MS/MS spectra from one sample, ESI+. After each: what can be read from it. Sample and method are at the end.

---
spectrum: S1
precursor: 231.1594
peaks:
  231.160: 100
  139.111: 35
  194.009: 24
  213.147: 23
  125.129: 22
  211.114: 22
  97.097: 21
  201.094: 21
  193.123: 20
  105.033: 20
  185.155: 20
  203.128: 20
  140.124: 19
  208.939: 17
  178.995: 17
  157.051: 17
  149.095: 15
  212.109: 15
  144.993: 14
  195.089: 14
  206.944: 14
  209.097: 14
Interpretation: Tentative composition C12H23O4+. RT = 286 s

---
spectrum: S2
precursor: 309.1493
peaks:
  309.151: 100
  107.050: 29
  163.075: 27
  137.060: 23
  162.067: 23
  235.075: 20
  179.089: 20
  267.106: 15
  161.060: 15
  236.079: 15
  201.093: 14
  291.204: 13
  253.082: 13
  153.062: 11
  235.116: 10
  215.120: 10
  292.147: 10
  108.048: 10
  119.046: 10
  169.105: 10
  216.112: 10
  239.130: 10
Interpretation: Tentative composition C20H21O3+. RT = 293 s

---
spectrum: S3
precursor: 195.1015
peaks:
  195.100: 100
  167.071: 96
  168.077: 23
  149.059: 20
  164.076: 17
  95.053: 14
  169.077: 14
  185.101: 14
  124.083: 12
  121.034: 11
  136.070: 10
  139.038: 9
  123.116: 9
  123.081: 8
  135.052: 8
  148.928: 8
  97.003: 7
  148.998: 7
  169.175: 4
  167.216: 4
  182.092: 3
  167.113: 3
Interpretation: Likely formula C11H14O3 ([M+H]+, ion C11H15O3+). Confidence 0.84. RT = 317 s.
Ranked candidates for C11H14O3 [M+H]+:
Ethyl 4-ethoxybenzoate, CCOC(=O)c1ccc(OCC)cc1, p=38%
other, p=62%
Peak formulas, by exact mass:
123.081 = C8H11O+ (C3H4O2 lost)
123.116 = C9H15+ (C2O3 lost)
139.038 = C7H7O3+ (C4H8 lost)
149.059 = C9H9O2+ (C2H6O lost)
167.071 = C9H11O3+ (C2H4 lost)
195.100 = precursor

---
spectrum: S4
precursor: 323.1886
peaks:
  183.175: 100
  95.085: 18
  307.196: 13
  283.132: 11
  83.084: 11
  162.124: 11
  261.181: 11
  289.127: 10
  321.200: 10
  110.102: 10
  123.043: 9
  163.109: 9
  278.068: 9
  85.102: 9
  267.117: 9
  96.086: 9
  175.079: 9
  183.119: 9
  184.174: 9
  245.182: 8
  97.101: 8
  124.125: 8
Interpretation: Tentative composition C15H31O5S+. Confidence 0.54. RT = 325 s.
Ranked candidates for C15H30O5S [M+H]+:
2-hydroxypropylsulfonyl dodecanoate, CCCCCCCCCCCC(=O)OS(=O)(=O)CC(C)O, p=4%
1-hydroxypropan-2-ylsulfonyl dodecanoate, CCCCCCCCCCCC(=O)OS(=O)(=O)C(C)CO, p=4%
2-dodecanoyloxypropane-1-sulfonic acid, CCCCCCCCCCCC(=O)OC(C)CS(=O)(=O)O, p=4%
other, p=88%
Peak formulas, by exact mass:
83.084 = C6H11+
85.102 = C6H13+
95.085 = C7H11+
97.101 = C7H13+
123.043 = C7H7O2+
175.079 = C8H15O2S+
183.175 = C12H23O+

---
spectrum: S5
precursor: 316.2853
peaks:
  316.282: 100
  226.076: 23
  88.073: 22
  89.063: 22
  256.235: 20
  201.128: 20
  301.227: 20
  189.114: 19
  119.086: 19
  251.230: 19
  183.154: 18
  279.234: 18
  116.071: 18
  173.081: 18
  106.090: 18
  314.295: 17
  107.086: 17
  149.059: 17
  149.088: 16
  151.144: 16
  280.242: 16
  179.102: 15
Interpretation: Tentative composition C18H38NO3+. This scan alone may not settle the call. Much of the strong signal is not assigned to this ion. RT = 359 s

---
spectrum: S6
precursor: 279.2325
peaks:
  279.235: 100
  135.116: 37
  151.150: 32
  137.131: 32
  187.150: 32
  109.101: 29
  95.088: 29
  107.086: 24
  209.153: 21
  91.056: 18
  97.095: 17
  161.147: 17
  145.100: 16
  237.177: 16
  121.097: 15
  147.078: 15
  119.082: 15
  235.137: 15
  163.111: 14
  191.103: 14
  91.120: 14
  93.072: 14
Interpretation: Tentative composition C18H31O2+. RT = 360 s

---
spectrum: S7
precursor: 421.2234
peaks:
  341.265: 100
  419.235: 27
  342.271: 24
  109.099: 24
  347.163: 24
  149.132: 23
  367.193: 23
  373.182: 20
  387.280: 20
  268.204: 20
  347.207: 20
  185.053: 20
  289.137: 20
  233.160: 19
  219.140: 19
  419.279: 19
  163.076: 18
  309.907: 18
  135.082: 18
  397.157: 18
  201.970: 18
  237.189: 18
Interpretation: Tentative composition C18H38NaO7S+. This scan alone may not settle the call. RT = 363 s

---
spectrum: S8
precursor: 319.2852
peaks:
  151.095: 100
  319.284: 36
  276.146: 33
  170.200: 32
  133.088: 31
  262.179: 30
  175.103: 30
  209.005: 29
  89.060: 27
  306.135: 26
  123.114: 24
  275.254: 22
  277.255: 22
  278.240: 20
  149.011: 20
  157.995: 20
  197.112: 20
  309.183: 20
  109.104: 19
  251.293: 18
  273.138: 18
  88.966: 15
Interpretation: Ion formula C18H39O4+; adduct and structure open. This scan alone may not settle the call. Much of the strong signal is not assigned to this ion. RT = 407 s

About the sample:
Organism or sample type: Homo sapiens
MS platform: maXis
Material: phone surface swab
Time: 4 months after first collection (Time2)
Method: maXis Impact, ESI positive
Extract: ethanol-water (1:1)
Title: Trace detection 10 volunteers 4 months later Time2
